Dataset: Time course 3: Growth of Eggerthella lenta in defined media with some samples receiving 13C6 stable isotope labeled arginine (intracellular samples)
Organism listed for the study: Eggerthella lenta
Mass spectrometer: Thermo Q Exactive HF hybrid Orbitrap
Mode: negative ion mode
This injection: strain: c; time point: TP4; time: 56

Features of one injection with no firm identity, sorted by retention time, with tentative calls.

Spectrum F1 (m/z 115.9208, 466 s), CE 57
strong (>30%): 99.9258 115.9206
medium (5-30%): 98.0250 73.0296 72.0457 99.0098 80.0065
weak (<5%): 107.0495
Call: Not annotated.

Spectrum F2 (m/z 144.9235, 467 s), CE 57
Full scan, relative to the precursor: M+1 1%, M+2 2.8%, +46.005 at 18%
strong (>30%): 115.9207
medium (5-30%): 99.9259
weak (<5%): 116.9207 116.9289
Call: Likely inorganic or metal-containing ion. Confidence 0.80.

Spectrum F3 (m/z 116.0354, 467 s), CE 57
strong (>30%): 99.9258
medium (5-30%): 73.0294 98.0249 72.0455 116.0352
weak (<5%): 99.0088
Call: Ion formula C4H6NO3-; adduct and structure open. Some main peaks are unassigned, so the spectrum may be mixed. The spectrum may be mixed.

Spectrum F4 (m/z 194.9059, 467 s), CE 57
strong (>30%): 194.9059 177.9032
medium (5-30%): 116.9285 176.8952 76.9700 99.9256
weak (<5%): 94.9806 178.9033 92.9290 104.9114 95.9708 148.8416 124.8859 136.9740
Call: Likely inorganic or metal-containing ion. Confidence 0.80.

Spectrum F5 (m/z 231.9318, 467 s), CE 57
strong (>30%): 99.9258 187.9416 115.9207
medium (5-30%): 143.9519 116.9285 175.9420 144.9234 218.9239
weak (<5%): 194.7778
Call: Likely inorganic or metal-containing ion. Confidence 0.80.

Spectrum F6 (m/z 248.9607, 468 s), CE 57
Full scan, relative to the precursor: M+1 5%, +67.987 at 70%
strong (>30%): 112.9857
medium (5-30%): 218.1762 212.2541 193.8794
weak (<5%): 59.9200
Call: Likely inorganic or metal-containing ion. Confidence 0.65.

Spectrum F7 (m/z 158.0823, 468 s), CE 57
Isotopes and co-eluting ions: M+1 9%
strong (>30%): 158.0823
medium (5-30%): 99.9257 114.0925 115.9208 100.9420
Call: Best ion formula, uncertain: C7H12NO3-.

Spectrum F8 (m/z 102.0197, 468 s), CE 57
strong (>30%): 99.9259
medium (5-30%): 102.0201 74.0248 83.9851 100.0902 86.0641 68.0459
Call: Ion formula C3H4NO3-; adduct and structure open. A better scan would help confirm this. The spectrum may be mixed.

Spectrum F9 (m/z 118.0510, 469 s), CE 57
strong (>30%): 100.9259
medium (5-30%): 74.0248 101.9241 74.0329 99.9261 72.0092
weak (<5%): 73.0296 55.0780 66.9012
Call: Unassigned. The spectrum may be mixed.

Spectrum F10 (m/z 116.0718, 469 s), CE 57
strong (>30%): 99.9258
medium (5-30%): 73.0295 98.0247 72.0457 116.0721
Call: C5H10NO2-; most likely C5H11NO2 as [M-H]-. No structure assigned. Some main peaks are unassigned, so the spectrum may be mixed. The spectrum may be mixed.

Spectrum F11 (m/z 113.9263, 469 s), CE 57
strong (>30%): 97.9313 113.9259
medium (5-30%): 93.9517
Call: Likely inorganic or metal-containing ion. A better scan would help confirm this. Confidence 0.78.

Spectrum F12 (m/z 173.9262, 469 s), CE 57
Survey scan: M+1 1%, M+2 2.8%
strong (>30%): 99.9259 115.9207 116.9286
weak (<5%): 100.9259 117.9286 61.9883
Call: Likely metal adduct ion. Confidence 0.86.

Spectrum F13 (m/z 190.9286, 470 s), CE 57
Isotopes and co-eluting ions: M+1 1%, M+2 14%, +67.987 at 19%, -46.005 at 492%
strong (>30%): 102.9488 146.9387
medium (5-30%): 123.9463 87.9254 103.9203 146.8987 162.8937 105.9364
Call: Likely inorganic or metal-containing ion. Confidence 0.80.

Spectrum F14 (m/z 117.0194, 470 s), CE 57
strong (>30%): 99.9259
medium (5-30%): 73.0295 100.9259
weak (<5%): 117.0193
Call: Ion formula C4H5O4-; adduct and structure open. The spectrum may be mixed.

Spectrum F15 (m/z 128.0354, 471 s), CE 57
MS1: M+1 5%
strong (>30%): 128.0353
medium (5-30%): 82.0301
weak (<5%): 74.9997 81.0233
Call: Ion formula C5H6NO3-; adduct and structure open.

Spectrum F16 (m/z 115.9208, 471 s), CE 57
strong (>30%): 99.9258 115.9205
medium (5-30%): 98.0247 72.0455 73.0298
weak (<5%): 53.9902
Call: No annotation.

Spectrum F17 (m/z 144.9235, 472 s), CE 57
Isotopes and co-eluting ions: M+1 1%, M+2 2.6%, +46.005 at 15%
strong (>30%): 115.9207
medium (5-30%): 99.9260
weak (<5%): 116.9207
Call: Likely inorganic or metal-containing ion. Confidence 0.80.

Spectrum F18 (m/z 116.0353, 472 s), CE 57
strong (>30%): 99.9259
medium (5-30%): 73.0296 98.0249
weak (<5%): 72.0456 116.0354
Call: Ion formula C4H6NO3-; adduct and structure open. Some main peaks are unassigned, so the spectrum may be mixed. The spectrum may be mixed.

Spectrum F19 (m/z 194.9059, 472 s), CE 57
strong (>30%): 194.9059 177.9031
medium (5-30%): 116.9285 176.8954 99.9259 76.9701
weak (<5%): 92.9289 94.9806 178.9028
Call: Likely inorganic or metal-containing ion. Confidence 0.80.
